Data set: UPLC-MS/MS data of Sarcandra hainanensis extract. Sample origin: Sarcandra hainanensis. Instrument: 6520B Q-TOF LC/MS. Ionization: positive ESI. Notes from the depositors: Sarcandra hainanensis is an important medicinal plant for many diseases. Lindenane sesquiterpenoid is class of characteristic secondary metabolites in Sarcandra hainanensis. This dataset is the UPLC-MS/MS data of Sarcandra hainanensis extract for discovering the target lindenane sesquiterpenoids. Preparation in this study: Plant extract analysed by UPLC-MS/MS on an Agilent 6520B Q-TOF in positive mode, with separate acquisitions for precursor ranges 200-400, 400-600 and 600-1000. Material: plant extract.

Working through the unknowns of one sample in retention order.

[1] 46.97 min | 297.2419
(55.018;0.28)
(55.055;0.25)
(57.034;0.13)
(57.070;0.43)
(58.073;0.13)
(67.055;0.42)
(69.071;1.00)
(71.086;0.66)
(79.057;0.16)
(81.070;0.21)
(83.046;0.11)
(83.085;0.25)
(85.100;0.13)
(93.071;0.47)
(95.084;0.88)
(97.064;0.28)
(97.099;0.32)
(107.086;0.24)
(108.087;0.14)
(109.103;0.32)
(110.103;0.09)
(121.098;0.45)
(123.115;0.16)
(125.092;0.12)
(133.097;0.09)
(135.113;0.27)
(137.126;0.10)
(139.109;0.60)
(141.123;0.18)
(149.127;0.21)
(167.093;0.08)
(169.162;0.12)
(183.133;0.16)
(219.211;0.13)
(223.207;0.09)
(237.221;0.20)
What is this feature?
A weak lead: FA 18:2;O, C18H32O3, [M+H]+. A better scan would help confirm this.
Fragment ions: m/z 55.018 C3H3O+; m/z 55.055 C4H7+; m/z 57.034 C3H5O+; m/z 57.070 C4H9+; m/z 67.055 C5H7+; m/z 69.071 C5H9+; m/z 71.086 C5H11+; m/z 81.070 C6H9+; m/z 83.085 C6H11+; m/z 85.100 C6H13+; m/z 95.084 C7H11+; m/z 97.064 C6H9O+; m/z 97.099 C7H13+; m/z 107.086 C8H11+ (loss of C10H22O3); m/z 123.115 C9H15+ (loss of C9H18O3); m/z 219.211 C16H27+ (loss of C2H6O3); m/z 237.221 C16H29O+ (loss of C2H4O2)

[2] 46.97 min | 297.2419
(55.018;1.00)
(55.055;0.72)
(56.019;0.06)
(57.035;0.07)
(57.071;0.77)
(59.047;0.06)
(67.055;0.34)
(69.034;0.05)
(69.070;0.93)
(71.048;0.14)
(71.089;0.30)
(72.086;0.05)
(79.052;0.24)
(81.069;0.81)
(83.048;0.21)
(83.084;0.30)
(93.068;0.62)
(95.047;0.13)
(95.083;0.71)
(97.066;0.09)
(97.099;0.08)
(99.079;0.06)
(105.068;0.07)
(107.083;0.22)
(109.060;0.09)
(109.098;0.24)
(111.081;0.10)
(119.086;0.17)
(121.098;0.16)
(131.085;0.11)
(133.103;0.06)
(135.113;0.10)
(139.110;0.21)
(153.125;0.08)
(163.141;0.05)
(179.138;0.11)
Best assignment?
A weak lead: FA 18:2;O, C18H32O3, [M+H]+.
Fragment ions: m/z 55.018 C3H3O+; m/z 55.055 C4H7+; m/z 57.035 C3H5O+; m/z 57.071 C4H9+; m/z 59.047 C3H7O+; m/z 67.055 C5H7+; m/z 69.034 C4H5O+; m/z 69.070 C5H9+; m/z 71.048 C4H7O+; m/z 79.052 C6H7+; m/z 81.069 C6H9+; m/z 83.048 C5H7O+; m/z 83.084 C6H11+; m/z 93.068 C7H9+; m/z 99.079 C6H11O+ (loss of C12H22O2); m/z 111.081 C7H11O+ (loss of C11H22O2); m/z 119.086 C9H11+ (loss of C9H22O3); m/z 139.110 C9H15O+ (loss of C9H18O2); m/z 153.125 C10H17O+ (loss of C8H16O2)

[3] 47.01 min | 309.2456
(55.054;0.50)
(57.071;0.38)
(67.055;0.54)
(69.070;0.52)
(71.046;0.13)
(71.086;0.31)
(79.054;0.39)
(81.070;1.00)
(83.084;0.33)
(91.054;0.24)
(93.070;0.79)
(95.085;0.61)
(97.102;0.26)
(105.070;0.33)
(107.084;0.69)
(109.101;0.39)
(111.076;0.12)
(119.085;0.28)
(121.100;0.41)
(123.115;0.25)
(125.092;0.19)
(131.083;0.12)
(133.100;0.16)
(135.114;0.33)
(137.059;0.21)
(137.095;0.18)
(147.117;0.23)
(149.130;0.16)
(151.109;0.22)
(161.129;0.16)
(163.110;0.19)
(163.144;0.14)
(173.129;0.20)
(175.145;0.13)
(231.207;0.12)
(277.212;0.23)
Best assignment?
Fragments with one fitting formula: 109.101 C8H13+, 105.070 C8H9+, 97.102 C7H13+, 93.070 C7H9+, 91.054 C7H7+, 83.084 C6H11+, 81.070 C6H9+, 71.086 C5H11+, 69.070 C5H9+, 67.055 C5H7+, 57.071 C4H9+, 55.054 C4H7+. No confident formula. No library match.

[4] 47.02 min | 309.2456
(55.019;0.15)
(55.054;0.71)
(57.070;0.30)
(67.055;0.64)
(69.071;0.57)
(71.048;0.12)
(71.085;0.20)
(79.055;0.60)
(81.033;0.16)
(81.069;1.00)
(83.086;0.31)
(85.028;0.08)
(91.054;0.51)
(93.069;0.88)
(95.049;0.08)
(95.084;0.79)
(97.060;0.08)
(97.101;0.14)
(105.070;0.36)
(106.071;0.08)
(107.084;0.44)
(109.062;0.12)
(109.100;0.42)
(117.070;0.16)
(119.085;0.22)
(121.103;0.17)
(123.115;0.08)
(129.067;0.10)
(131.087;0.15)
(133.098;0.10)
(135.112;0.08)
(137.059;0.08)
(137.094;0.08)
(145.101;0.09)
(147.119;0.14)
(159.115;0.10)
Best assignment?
Fragments with one fitting formula: 105.070 C8H9+, 97.101 C7H13+, 91.054 C7H7+, 83.086 C6H11+, 79.055 C6H7+, 71.085 C5H11+, 69.071 C5H9+, 67.055 C5H7+, 57.070 C4H9+, 55.054 C4H7+, 55.019 C3H3O+. No confident formula. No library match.

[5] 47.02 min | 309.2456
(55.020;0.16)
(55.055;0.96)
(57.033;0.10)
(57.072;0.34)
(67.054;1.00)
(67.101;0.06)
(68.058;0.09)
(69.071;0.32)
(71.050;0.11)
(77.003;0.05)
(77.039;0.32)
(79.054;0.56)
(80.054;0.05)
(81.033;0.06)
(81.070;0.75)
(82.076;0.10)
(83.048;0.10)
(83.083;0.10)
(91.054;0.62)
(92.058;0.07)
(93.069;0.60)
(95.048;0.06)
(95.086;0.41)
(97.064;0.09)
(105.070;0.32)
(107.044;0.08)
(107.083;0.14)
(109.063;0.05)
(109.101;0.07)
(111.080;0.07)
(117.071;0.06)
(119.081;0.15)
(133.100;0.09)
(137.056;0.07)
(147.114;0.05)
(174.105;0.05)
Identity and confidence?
Fragments with one fitting formula: 109.101 C8H13+, 105.070 C8H9+, 95.086 C7H11+, 91.054 C7H7+, 81.070 C6H9+, 79.054 C6H7+, 77.039 C6H5+, 71.050 C4H7O+, 69.071 C5H9+, 67.054 C5H7+, 57.033 C3H5O+, 55.055 C4H7+. No confident formula. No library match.

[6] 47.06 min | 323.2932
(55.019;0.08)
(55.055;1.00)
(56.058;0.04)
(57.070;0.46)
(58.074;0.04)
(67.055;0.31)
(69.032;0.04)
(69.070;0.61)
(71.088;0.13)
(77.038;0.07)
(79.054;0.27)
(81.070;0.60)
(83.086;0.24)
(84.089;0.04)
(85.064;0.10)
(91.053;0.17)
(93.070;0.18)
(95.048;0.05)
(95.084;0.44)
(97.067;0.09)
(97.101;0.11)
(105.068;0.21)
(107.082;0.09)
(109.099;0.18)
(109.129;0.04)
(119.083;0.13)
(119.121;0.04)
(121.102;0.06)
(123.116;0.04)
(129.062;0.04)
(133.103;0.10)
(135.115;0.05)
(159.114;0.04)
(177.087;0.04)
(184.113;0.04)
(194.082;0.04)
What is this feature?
Composition C21H39O2+; not identified further. A better scan would help confirm this.
Fragment ions: m/z 55.019 C3H3O+; m/z 55.055 C4H7+; m/z 57.070 C4H9+; m/z 67.055 C5H7+; m/z 69.070 C5H9+; m/z 77.038 C6H5+; m/z 79.054 C6H7+; m/z 81.070 C6H9+; m/z 83.086 C6H11+; m/z 85.064 C5H9O+; m/z 91.053 C7H7+; m/z 93.070 C7H9+; m/z 95.048 C6H7O+; m/z 95.084 C7H11+; m/z 97.101 C7H13+; m/z 109.099 C8H13+; m/z 123.116 C9H15+; m/z 135.115 C10H15+ (loss of C11H24O2)

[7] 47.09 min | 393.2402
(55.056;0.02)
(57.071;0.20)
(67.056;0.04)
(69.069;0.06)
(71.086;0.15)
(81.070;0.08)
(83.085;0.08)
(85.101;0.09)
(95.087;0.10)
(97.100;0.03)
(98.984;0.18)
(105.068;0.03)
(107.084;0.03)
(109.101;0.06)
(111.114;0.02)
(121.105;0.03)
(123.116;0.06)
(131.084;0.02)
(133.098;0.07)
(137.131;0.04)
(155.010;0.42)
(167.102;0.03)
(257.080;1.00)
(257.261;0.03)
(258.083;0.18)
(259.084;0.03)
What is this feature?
Ion formula probably C19H38O6P+. A better scan would help confirm this. Much of the strong signal is not assigned to this ion.

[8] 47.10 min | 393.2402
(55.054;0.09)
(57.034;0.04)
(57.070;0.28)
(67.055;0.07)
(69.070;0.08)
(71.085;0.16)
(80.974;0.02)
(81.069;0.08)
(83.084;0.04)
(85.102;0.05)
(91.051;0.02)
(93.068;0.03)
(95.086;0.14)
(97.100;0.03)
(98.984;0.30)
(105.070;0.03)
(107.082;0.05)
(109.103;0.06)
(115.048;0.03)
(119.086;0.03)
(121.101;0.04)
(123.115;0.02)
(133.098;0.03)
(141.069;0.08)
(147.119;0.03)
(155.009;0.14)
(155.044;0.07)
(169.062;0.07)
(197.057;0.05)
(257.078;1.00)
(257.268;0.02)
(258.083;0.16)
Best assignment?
Ion formula probably C19H38O6P+. A better scan would help confirm this. Much of the strong signal is not assigned to this ion.

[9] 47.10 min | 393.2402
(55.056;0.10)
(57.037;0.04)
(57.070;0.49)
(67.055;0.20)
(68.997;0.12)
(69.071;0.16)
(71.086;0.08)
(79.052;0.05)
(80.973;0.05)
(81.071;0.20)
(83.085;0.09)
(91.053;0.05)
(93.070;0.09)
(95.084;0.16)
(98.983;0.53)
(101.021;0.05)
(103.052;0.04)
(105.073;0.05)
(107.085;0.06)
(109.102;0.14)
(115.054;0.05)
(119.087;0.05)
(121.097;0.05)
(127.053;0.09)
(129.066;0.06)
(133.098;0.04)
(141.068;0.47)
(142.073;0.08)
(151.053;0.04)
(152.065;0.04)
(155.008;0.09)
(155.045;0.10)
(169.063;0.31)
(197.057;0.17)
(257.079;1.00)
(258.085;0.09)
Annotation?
Fragments with one fitting formula: 115.054 C9H7+, 93.070 C7H9+, 83.085 C6H11+, 71.086 C5H11+, 69.071 C5H9+, 67.055 C5H7+, 57.070 C4H9+. No confident formula. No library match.

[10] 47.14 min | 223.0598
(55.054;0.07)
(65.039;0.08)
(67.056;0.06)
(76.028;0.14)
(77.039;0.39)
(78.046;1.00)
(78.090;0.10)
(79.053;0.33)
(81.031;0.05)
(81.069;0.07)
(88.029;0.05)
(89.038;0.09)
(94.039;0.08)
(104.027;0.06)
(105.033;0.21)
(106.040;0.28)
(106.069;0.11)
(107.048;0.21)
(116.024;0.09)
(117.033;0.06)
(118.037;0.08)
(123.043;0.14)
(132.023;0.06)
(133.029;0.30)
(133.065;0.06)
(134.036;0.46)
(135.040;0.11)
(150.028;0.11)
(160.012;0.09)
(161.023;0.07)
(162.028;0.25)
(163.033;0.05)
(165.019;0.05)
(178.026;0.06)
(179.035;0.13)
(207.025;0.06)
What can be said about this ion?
[M+H]+ of C11H10O5; probably Isofraxidin, COc1cc2ccc(=O)oc2c(OC)c1O or a near isomer. Class: Coumarins and derivatives.
Structure candidates for C11H10O5 [M+H]+, most likely first: Isofraxidin, COc1cc2ccc(=O)oc2c(OC)c1O: 8%; Fraxidin, COc1cc2ccc(=O)oc2c(O)c1OC: 8%; something else: 84%
Fragment ions: m/z 55.054 C4H7+ (loss of C7H4O5); m/z 65.039 C5H5+ (loss of C6H6O5); m/z 77.039 C6H5+ (loss of C5H6O5); m/z 79.053 C6H7+ (loss of C5H4O5); m/z 89.038 C7H5+ (loss of C4H6O5); m/z 105.033 C7H5O+ (loss of C4H6O4); m/z 107.048 C7H7O+ (loss of C4H4O4); m/z 117.033 C8H5O+ (loss of C3H6O4); m/z 123.043 C7H7O2+ (loss of C4H4O3); m/z 133.029 C8H5O2+ (loss of C3H6O3); m/z 133.065 C9H9O+ (loss of C2H2O4); m/z 161.023 C9H5O3+ (loss of C2H6O2)

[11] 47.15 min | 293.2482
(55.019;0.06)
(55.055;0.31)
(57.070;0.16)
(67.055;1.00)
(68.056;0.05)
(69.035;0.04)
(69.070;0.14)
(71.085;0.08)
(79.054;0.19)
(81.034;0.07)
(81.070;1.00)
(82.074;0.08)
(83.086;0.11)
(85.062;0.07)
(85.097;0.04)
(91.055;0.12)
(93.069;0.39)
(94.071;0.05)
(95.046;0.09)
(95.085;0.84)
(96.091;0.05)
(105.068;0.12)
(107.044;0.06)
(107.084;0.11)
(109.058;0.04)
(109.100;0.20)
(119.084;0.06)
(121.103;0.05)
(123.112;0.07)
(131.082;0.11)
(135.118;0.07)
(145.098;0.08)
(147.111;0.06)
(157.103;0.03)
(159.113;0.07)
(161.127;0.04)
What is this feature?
A weak lead: FA 18:3 methyl ester, C19H32O2, [M+H]+.
Fragment ions: m/z 55.019 C3H3O+; m/z 55.055 C4H7+; m/z 57.070 C4H9+; m/z 67.055 C5H7+; m/z 69.070 C5H9+; m/z 71.085 C5H11+; m/z 79.054 C6H7+; m/z 81.034 C5H5O+; m/z 81.070 C6H9+; m/z 83.086 C6H11+; m/z 93.069 C7H9+; m/z 95.085 C7H11+ (loss of C12H22O2); m/z 105.068 C8H9+ (loss of C11H24O2); m/z 107.084 C8H11+ (loss of C11H22O2); m/z 109.100 C8H13+ (loss of C11H20O2); m/z 119.084 C9H11+ (loss of C10H22O2); m/z 135.118 C10H15+ (loss of C9H18O2)

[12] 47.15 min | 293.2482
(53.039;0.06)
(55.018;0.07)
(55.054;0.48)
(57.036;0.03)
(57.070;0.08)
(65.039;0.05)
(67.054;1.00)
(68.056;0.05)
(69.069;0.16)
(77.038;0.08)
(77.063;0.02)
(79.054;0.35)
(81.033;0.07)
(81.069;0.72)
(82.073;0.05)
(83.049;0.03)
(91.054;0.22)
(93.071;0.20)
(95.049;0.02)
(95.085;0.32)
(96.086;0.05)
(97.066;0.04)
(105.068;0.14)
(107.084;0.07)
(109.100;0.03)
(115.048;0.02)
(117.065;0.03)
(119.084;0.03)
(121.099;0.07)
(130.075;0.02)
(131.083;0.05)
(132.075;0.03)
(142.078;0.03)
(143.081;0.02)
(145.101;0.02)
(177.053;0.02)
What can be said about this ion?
A weak lead: FA 18:3 methyl ester, C19H32O2, [M+H]+.
Fragment ions: m/z 53.039 C4H5+; m/z 55.018 C3H3O+; m/z 55.054 C4H7+; m/z 57.070 C4H9+; m/z 65.039 C5H5+; m/z 67.054 C5H7+; m/z 69.069 C5H9+; m/z 77.038 C6H5+; m/z 79.054 C6H7+; m/z 81.033 C5H5O+; m/z 81.069 C6H9+; m/z 91.054 C7H7+; m/z 95.085 C7H11+ (loss of C12H22O2); m/z 107.084 C8H11+ (loss of C11H22O2)

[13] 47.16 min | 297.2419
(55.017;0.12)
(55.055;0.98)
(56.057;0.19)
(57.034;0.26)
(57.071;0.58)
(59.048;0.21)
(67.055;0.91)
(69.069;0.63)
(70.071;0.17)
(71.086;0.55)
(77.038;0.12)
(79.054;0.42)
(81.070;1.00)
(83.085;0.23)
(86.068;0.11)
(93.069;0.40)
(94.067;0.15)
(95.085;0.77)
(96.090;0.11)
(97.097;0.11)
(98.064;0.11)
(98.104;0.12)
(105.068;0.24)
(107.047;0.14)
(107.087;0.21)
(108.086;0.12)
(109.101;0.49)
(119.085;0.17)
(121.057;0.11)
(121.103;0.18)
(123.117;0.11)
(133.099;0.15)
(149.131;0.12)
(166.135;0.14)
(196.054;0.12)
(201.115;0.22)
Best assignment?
A weak lead: FA 18:2;O, C18H32O3, [M+H]+.
Fragment ions: m/z 55.017 C3H3O+; m/z 55.055 C4H7+; m/z 57.034 C3H5O+; m/z 59.048 C3H7O+; m/z 67.055 C5H7+; m/z 69.069 C5H9+; m/z 71.086 C5H11+; m/z 77.038 C6H5+; m/z 79.054 C6H7+; m/z 81.070 C6H9+; m/z 83.085 C6H11+; m/z 93.069 C7H9+; m/z 95.085 C7H11+; m/z 105.068 C8H9+ (loss of C10H24O3); m/z 107.047 C7H7O+ (loss of C11H26O2); m/z 109.101 C8H13+ (loss of C10H20O3); m/z 119.085 C9H11+ (loss of C9H22O3); m/z 123.117 C9H15+ (loss of C9H18O3); m/z 149.131 C11H17+ (loss of C7H16O3)

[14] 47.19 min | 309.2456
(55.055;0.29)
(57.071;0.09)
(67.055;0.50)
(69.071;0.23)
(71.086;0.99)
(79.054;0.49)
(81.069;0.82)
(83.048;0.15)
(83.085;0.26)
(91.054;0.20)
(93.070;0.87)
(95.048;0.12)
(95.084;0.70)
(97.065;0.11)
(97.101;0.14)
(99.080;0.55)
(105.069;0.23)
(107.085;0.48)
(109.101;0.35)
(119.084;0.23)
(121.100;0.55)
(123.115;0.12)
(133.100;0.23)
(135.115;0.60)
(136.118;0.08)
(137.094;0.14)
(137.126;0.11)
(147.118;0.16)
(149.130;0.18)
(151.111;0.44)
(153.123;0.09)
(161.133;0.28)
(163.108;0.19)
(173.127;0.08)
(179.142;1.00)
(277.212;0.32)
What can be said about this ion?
Fragments with one fitting formula: 109.101 C8H13+, 97.101 C7H13+, 93.070 C7H9+, 91.054 C7H7+, 83.085 C6H11+, 71.086 C5H11+, 67.055 C5H7+, 57.071 C4H9+, 55.055 C4H7+. No confident formula. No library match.

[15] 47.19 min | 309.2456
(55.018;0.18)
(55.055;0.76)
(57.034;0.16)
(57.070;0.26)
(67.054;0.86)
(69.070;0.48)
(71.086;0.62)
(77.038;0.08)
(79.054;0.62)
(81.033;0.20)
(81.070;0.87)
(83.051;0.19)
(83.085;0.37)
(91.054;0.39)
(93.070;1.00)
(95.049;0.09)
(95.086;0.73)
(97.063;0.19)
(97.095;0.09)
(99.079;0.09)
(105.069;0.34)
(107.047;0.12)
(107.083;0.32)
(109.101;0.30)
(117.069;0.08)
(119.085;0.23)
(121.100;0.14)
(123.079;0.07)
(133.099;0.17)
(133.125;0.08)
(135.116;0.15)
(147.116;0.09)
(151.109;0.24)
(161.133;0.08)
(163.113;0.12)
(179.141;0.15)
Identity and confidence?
Fragments with one fitting formula: 109.101 C8H13+, 95.086 C7H11+, 93.070 C7H9+, 91.054 C7H7+, 83.085 C6H11+, 81.070 C6H9+, 77.038 C6H5+, 71.086 C5H11+, 69.070 C5H9+, 67.054 C5H7+, 57.070 C4H9+, 57.034 C3H5O+, 55.055 C4H7+, 55.018 C3H3O+. No confident formula. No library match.

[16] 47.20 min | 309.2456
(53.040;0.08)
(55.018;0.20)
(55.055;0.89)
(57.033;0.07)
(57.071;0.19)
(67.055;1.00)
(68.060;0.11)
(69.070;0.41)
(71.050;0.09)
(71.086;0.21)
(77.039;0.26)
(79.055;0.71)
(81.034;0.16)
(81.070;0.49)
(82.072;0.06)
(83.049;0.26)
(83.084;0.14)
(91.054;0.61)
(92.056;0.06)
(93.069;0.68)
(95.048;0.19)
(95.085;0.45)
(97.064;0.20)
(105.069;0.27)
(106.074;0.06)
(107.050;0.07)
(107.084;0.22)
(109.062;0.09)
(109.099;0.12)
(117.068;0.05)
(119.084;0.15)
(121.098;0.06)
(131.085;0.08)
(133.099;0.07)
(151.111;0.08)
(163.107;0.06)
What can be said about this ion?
Fragments with one fitting formula: 95.085 C7H11+, 91.054 C7H7+, 83.084 C6H11+, 81.070 C6H9+, 79.055 C6H7+, 77.039 C6H5+, 71.086 C5H11+, 71.050 C4H7O+, 69.070 C5H9+, 67.055 C5H7+, 57.071 C4H9+, 57.033 C3H5O+, 55.055 C4H7+, 55.018 C3H3O+. No confident formula. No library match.
